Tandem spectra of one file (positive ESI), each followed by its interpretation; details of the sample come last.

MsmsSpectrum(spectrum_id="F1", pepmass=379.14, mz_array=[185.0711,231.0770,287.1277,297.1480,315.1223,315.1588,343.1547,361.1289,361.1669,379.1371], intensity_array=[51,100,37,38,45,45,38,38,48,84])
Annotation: Unknown. RT 4.9 min.

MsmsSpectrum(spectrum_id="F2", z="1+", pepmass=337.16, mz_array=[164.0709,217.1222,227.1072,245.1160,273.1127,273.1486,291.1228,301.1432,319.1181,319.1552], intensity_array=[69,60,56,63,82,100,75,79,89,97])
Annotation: Likely calcium adduct ion: CaC13H31NO4S+. (p = 0.67). RT 5.0 min.

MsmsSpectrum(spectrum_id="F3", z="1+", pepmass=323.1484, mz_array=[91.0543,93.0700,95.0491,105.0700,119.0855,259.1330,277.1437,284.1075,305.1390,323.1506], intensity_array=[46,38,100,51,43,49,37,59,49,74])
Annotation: By mass alone: 119.0855 C9H11+, 105.0700 C8H9+, 95.0491 C6H7O+, 93.0700 C7H9+, 91.0543 C7H7+. RT 5.0 min.

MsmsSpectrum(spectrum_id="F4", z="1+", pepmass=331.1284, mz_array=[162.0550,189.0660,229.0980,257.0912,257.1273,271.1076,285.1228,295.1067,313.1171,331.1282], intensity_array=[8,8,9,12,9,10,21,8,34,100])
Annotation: Unassigned. RT 5.0 min.

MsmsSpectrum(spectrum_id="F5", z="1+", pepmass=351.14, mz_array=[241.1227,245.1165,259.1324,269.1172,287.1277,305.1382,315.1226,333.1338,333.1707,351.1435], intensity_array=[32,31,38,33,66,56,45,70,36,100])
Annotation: Not annotated. RT 5.0 min.

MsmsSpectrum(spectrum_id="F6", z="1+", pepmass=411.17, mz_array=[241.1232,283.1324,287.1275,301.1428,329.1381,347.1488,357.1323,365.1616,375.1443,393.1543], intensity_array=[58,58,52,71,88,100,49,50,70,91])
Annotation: Likely calcium adduct ion: CaC16H34NO6Cl+. This scan alone may not settle the call. (p = 0.72). RT 5.1 min.

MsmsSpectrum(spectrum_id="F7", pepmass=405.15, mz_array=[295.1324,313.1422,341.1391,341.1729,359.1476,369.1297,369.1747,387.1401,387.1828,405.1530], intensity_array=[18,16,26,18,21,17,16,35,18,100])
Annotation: No annotation. RT 5.1 min.

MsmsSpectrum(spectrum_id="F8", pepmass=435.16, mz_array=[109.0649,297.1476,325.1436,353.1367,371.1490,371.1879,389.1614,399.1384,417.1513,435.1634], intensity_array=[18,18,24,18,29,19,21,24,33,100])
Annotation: Likely calcium adduct ion: CaC17H33NO7S+. (p = 0.50). RT 5.1 min.

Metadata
Source given for the study: environmental samples
Mass spectrometer: Q Exactive
Material: seawater dissolved organic matter
Latitude and longitude as deposited: 34.85 N, 121.60 W
Extract: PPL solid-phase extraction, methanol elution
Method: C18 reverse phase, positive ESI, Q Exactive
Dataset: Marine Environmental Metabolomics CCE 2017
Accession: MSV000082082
